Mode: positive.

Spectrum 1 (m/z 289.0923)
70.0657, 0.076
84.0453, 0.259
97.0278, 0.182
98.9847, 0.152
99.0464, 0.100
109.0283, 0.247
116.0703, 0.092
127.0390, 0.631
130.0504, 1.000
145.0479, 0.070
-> Neutral losses: C6H10O5 to 127.0390, C6H12O6 to 109.0283. Ion formula C12H17O8+; adduct and structure open. A better scan would help confirm this. Some main peaks are unassigned, so the spectrum may be mixed. Elutes at 21 s.

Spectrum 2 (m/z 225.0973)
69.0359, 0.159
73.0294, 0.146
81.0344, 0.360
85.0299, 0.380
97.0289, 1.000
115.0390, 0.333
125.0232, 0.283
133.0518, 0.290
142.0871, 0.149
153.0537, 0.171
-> Tentative composition C8H17O7+. A better scan would help confirm this. Elutes at 25 s.

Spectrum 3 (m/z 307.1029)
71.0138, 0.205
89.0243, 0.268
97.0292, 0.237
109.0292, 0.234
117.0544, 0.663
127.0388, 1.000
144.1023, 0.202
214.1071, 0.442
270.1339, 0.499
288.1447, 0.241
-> Neutral losses: C6H12O6 to 127.0388. Fragments: 127.0388 C6H7O3+, 117.0544 C5H9O3+. Tentative composition C12H19O9+. Elutes at 30 s.

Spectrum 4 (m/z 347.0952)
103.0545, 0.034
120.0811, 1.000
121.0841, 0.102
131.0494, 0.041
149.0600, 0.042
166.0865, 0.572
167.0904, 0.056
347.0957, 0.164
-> Formula candidates: C21H16ClN2O+, score 0.81. Top candidate: [M+H]+ of C21H15ClN2O. Under C21H16ClN2O+: peaks explained: 131.0494 C9H7O+, 120.0811 C8H10N+. Elutes at 32 s.

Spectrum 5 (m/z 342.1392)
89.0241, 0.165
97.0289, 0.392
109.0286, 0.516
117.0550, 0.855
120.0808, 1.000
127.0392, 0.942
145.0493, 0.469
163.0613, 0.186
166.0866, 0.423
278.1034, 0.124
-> Tentative composition C12H24NO10+. Elutes at 34 s.

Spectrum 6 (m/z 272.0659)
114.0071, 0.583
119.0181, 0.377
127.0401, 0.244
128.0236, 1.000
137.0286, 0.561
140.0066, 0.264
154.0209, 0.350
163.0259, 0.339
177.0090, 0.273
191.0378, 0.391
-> Not annotated. Elutes at 40 s.

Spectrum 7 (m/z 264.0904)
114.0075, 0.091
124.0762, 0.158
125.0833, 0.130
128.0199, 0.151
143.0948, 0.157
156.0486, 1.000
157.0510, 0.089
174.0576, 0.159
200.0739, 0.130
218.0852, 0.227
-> Neutral losses: CH2O2 to 218.0852, CH2O2 + H2O to 200.0739. Assigned ions: 218.0852 C9H16NO3S+, 174.0576 C7H12NO2S+, 156.0486 C7H10NOS+. Likely formula C10H17NO5S ([M+H]+, ion C10H18NO5S+). Class: Carboxylic acids and derivatives. Elutes at 49 s.

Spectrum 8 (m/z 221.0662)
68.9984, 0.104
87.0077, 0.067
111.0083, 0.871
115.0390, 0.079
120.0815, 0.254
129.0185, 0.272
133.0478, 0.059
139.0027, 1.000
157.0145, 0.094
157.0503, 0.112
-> Neutral losses: CH2O2 + H2O to 157.0503. Low-mass fragments fit 129.0185 C5H5O4+, 115.0390 C5H7O3+, 87.0077 C3H3O3+. Elutes at 58 s.

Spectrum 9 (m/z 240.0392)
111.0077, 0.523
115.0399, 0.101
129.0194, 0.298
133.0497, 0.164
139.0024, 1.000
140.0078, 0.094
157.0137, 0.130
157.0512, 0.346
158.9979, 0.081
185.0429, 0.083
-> Low-mass fragments fit 133.0497 C5H9O4+, 111.0077 C5H3O3+. Elutes at 58 s.

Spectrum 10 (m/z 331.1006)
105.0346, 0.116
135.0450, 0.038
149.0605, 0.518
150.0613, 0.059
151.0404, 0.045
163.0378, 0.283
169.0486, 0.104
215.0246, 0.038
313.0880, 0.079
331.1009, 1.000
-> Neutral losses: C6H10O5 to 169.0486. Tentative composition C12H20NaO9+. Another ion of the same compound would help confirm this. Elutes at 61 s.

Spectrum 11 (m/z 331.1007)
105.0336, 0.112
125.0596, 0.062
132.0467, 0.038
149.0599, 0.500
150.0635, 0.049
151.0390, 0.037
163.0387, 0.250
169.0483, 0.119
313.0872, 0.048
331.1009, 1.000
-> Neutral losses: C6H10O5 to 169.0483. Tentative composition C12H20NaO9+. Another ion of the same compound would help confirm this. Elutes at 62 s.

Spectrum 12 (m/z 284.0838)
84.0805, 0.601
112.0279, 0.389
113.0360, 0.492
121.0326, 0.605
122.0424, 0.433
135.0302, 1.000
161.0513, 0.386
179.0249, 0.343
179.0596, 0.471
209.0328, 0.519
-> Probably not a sample metabolite as such: calcium adduct ion, CaC8H22NO5S+. Elutes at 79 s.

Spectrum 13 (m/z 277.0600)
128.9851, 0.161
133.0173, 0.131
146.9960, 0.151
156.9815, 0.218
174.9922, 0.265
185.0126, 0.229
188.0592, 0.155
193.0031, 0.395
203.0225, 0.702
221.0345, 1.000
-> Likely metal adduct ion. Elutes at 94 s.

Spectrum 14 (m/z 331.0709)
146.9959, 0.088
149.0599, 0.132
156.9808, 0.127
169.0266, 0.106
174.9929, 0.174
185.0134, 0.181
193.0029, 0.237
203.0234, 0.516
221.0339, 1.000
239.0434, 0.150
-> Probably not a sample metabolite as such: calcium adduct ion, CaC12H19O8+. Elutes at 96 s.

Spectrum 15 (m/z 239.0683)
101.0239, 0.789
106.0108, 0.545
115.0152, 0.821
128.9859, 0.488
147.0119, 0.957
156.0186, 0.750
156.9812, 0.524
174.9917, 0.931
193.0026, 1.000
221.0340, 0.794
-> Low-mass fragments fit 101.0239 C4H5O3+. Elutes at 98 s.

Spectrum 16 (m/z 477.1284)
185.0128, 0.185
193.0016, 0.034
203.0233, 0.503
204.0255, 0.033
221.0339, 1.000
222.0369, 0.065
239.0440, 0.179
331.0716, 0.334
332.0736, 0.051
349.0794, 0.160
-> Likely metal adduct ion. A better scan would help confirm this. Elutes at 100 s.

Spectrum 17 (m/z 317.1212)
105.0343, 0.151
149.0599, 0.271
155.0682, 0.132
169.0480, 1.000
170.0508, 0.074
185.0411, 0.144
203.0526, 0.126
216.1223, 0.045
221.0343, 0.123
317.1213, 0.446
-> Neutral losses: C6H10O5 to 155.0682. Likely formula C12H22O8 ([M+Na]+, ion C12H22NaO8+). A better scan would help confirm this. Elutes at 102 s.

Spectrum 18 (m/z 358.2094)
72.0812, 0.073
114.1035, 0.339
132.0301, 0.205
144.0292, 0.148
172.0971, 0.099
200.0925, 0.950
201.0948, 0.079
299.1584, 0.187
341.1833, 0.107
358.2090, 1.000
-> Neutral losses: NH3 to 341.1833. Fragment formulas: 200.0925 C9H14NO4+, 144.0292 C5H6NO4+, 114.1035 C5H12N3+. [M+H]+ of C15H27N5O5; probably CC(C)CC(NC(=O)C1OC1C(=O)O)C(=O)NCCCCNC(=N)N or a near isomer. Class: Epoxides. Elutes at 120 s.
Candidates for C15H27N5O5 [M+H]+, with the chance of each: CC(C)CC(NC(=O)C1OC1C(=O)O)C(=O)NCCCCNC(=N)N: 0.80 | CC(C)CC(NC(=O)C1OC1C(=O)O)C(=O)NCCCCN=CNN: 0.09 | other: 0.11

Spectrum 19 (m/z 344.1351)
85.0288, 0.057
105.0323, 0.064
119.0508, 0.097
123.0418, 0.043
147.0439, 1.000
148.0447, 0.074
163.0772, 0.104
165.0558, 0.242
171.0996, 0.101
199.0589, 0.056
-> Tentative composition C15H22NO8+. Another ion of the same compound would help confirm this. Elutes at 124 s.

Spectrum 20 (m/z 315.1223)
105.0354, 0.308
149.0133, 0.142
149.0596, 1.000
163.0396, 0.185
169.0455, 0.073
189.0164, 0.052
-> Main product ions: 163.0396 C9H7O3+, 149.0596 C9H9O2+. [M+H]+ of C18H18O5; probably Diethylene glycol dibenzoate, O=C(OCCOCCOC(=O)c1ccccc1)c1ccccc1 or a near isomer. Elutes at 147 s.
Candidates for C18H18O5 [M+H]+, with the chance of each: Diethylene glycol dibenzoate, O=C(OCCOCCOC(=O)c1ccccc1)c1ccccc1: 0.43 | other: 0.57

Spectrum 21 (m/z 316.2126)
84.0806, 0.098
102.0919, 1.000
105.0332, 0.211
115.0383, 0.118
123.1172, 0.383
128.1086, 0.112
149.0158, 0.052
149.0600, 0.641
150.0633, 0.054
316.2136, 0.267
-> Main product ions: 149.0600 C9H9O2+, 102.0919 C5H12NO+. Likely formula C16H29NO5 ([M+H]+, ion C16H30NO5+). Class: Fatty Acyls. Elutes at 159 s.
Candidates for C16H29NO5 [M+H]+, with the chance of each: COC(=O)CCC(=O)OCCN1C(C)(C)CC(O)CC1(C)C: 0.21 | COC(=O)CCC(=O)OC1CC(C)(C)N(CCO)C(C)(C)C1 (in silico): 0.06 | other: 0.73

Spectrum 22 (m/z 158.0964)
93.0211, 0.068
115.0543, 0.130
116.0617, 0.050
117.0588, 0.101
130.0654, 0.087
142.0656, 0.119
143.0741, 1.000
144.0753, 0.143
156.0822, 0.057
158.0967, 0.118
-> Ion formula C11H12N+; adduct and structure open. Possibly formed in the source. Elutes at 160 s.

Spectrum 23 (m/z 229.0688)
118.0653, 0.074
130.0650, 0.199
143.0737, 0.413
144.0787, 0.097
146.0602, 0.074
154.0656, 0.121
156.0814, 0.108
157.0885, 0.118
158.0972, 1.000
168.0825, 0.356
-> Low-mass fragments fit 156.0814 C11H10N+, 154.0656 C11H8N+. Elutes at 167 s.

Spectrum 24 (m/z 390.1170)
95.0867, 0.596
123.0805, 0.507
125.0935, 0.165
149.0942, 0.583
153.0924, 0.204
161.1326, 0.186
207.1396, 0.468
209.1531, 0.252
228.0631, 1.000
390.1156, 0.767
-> Neutral losses: C6H10O5 to 228.0631. Likely formula C17H21NO8 ([M+Na]+, ion C17H21NNaO8+). A better scan would help confirm this. Elutes at 197 s.

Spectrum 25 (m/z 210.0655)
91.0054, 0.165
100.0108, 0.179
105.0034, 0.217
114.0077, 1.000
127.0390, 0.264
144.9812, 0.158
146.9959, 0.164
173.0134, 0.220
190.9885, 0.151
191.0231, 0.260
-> Likely metal adduct ion. Elutes at 207 s.

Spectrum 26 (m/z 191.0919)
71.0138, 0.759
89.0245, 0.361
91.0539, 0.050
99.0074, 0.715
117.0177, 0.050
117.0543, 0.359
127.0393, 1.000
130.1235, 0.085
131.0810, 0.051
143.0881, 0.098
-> Low-mass fragments fit 117.0543 C5H9O3+. Elutes at 209 s.

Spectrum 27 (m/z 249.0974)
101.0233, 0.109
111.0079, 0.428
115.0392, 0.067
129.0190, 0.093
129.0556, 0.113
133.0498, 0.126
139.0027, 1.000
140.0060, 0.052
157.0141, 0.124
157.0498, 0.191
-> Main product ions: 157.0498 C7H9O4+, 111.0079 C5H3O3+. Likely formula C10H16O7 ([M+H]+, ion C10H17O7+). Some main peaks are unassigned, so the spectrum may be mixed. Elutes at 210 s.

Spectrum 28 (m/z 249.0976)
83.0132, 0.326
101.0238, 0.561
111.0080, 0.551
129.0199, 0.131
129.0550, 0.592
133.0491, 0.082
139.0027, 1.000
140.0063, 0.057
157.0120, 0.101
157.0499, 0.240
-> Fragments: 157.0499 C7H9O4+, 133.0491 C5H9O4+, 129.0550 C6H9O3+, 111.0080 C5H3O3+, 101.0238 C4H5O3+, 83.0132 C4H3O2+. Likely formula C10H16O7 ([M+H]+, ion C10H17O7+). Class: Carboxylic acids and derivatives. Elutes at 212 s.
Candidates for C10H16O7 [M+H]+, with the chance of each: CCOC(=O)CC(O)(CC(=O)OCC)C(=O)O: 0.15 | 5-ethoxy-3-ethoxycarbonyl-3-hydroxy-5-oxopentanoic acid, CCOC(=O)CC(O)(CC(=O)O)C(=O)OCC: 0.15 | other: 0.70

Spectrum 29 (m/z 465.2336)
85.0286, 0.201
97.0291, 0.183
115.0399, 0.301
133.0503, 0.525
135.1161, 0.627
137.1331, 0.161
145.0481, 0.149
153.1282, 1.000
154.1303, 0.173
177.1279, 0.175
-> Peaks explained: 153.1282 C10H17O+, 135.1161 C10H15+, 133.0503 C5H9O4+, 115.0399 C5H7O3+. Likely formula C21H36O11 ([M+H]+, ion C21H37O11+). Elutes at 222 s.

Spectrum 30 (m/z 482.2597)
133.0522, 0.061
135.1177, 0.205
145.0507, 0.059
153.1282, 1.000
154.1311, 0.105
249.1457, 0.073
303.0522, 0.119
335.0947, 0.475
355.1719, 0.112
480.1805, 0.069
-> Likely formula C21H36O11 ([M+NH4]+, ion C21H40NO11+). A better scan would help confirm this. Elutes at 230 s.
Candidates for C21H36O11 [M+NH4]+, with the chance of each: C=CC1(C)CCC(C(C)(C)OC2OC(COC3OCC(O)(CO)C3O)C(O)C(O)C2O)O1: 0.12 | CC1(C)C2CCC(O)(COC3OC(COC4OCC(O)(CO)C4O)C(O)C(O)C3O)C1C2: 0.04 | CC1(C)OC2(C)CCC1CC2OC1OC(COC2OCC(O)(CO)C2O)C(O)C(O)C1O: 0.04 | Linalool oxide D 3-[apiosyl-(1->6)-glucoside], C=CC1(C)CCC(OC2OC(COC3OCC(O)(CO)C3O)C(O)C(O)C2O)C(C)(C)O1: 0.04 | other: 0.76

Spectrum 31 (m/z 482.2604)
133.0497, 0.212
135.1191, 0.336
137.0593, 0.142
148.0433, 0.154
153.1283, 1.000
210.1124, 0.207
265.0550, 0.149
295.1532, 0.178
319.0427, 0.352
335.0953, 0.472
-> Ion formula C21H40NO11+; adduct and structure open. A better scan would help confirm this. Elutes at 232 s.

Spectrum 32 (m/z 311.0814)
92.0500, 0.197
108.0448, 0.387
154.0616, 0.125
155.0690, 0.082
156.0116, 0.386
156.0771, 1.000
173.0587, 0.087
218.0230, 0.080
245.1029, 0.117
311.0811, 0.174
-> Main product ions: 156.0771 C6H10N3O2+, 156.0116 C6H6NO2S+, 108.0448 C6H6NO+, 92.0500 C6H6N+. Likely Sulfadimethoxine, COc1cc(NS(=O)(=O)c2ccc(N)cc2)nc(OC)n1 (C12H14N4O4S, [M+H]+). Class: Benzene and substituted derivatives. Elutes at 264 s.
Candidates for C12H14N4O4S [M+H]+, with the chance of each: Sulfadimethoxine, COc1cc(NS(=O)(=O)c2ccc(N)cc2)nc(OC)n1: 0.79 | sulphamoprine, COc1cc(OC)nc(NS(=O)(=O)c2ccc(N)cc2)n1: 0.09 | Sulfadoxine, COc1ncnc(NS(=O)(=O)c2ccc(N)cc2)c1OC: 0.05 | other: 0.07

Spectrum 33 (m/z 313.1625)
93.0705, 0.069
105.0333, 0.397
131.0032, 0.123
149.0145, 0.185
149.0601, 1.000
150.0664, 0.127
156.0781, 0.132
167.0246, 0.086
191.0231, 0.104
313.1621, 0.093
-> Low-mass fragments fit 105.0333 C7H5O+. Possible markers: 105.0333 (benzoyl). Elutes at 279 s.

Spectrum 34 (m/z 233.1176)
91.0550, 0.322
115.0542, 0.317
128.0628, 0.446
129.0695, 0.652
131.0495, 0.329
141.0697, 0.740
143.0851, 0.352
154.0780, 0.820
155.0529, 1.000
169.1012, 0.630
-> Neutral losses: CH2O2 + H2O to 169.1012. Main product ions: 169.1012 C13H13+, 143.0851 C11H11+, 141.0697 C11H9+, 129.0695 C10H9+. Likely formula C14H16O3 ([M+H]+, ion C14H17O3+). Elutes at 314 s.

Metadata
Source given for the study: food metagenome
MS platform: maXis
Study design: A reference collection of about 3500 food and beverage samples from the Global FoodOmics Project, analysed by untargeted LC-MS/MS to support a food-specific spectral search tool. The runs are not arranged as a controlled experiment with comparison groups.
Extract: ethanol
Material: food and beverage
Method: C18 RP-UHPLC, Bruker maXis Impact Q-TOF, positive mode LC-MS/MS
Study: Global Foodomics dataset 3500
Keywords: food
